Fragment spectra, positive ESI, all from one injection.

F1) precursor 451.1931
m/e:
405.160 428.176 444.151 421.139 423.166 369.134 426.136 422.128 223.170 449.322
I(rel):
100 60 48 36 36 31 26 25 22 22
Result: Unassigned. Retention 319 s.

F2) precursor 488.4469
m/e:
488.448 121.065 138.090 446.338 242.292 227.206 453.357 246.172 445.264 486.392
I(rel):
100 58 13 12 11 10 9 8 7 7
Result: Ion formula probably C32H58NO2+. Retention 556 s.

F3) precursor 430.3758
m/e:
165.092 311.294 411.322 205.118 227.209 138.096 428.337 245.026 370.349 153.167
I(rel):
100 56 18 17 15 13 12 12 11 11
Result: Ion formula probably C29H49O2+. The selected precursor is its M+1 isotope peak. Retention 486 s.

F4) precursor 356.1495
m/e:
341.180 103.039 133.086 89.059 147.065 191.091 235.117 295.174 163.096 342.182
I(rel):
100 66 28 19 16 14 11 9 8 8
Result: Low-mass fragments fit 103.039 C4H7O3+, 89.059 C4H9O2+. Retention 143 s.

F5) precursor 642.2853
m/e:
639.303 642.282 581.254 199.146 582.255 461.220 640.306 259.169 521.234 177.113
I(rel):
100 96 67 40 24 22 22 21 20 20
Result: Unknown. Retention 316 s.

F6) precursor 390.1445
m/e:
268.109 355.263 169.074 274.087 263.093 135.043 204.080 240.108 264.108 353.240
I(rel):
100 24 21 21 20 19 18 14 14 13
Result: [M+H]+ of C22H19N3O4; a weak lead is Tadalafil, CN1CC(=O)N2C(Cc3c([nH]c4ccccc34)C2c2ccc3c(c2)OCO3)C1=O or something close to it. Likely class: Indoles and derivatives. Retention 254 s.
Assigned peaks: 135.043 C8H7O2+; 169.074 C8H11NO3+•; 204.080 C15H10N+; 263.093 C17H13NO2+•; 268.109 C17H16O3+•; 274.087 C18H12NO2+
Possible structures for C22H19N3O4 [M+H]+ (probability): Tadalafil, CN1CC(=O)N2C(Cc3c([nH]c4ccccc34)C2c2ccc3c(c2)OCO3)C1=O: 58%; CC1NC(=O)C2Cc3c([nH]c4ccccc34)C(c3ccc4c(c3)OCO4)N2C1=O: 17%; NC1CC(=O)N2C(Cc3c([nH]c4ccccc34)C2c2ccc3c(c2)OCO3)C1=O: 5%; CN1CC(=O)N2C(Cc3[nH]c4ccccc4c3C2c2ccc3c(c2)OCO3)C1=O: 4%; none of these: 16%

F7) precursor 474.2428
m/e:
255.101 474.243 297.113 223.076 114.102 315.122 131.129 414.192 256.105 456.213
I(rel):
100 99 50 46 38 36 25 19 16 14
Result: Low-mass fragments fit 131.129 C5H15N4+, 114.102 C5H12N3+. Retention 178 s.

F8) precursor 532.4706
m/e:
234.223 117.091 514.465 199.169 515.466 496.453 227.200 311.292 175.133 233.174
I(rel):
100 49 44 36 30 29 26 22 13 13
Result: Ion formula probably C34H62NO3+. Retention 525 s.

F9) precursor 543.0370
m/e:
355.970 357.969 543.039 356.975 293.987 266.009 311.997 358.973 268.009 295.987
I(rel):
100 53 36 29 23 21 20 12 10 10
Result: Candidate ion formulas, none certain: C20H19N2O12S2+ 0.14. Retention 201 s.

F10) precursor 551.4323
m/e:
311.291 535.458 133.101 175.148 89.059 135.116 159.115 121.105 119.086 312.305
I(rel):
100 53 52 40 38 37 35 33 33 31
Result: Low-mass fragments fit 135.116 C10H15+, 133.101 C10H13+, 119.086 C9H11+, 89.059 C4H9O2+. Retention 512 s.

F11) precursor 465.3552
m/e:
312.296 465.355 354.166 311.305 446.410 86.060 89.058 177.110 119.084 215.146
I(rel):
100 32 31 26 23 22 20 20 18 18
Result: Low-mass fragments fit 86.060 C4H8NO+. Retention 496 s.

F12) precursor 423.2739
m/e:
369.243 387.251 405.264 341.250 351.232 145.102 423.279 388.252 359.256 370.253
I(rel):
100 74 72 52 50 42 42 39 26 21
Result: Likely formula C24H38O6 ([M+H]+, ion C24H39O6+). Retention 249 s.
Assigned peaks: 145.102 C11H13+; 351.232 C24H31O2+; 359.256 C23H35O3+; 369.243 C24H33O3+; 387.251 C24H35O4+; 405.264 C24H37O5+

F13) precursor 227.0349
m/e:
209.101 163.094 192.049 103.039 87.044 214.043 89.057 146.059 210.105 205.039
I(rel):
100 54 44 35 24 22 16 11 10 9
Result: Low-mass fragments fit 103.039 C4H7O3+, 87.044 C4H7O2+. Retention 58 s.

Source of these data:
Organism: Homo sapiens
Acquired on: maXis
Study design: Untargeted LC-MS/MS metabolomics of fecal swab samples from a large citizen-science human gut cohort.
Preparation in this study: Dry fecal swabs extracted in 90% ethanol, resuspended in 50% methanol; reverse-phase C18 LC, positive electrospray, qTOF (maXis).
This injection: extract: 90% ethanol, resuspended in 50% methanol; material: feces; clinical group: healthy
Data set: AmericanGut3K dataset
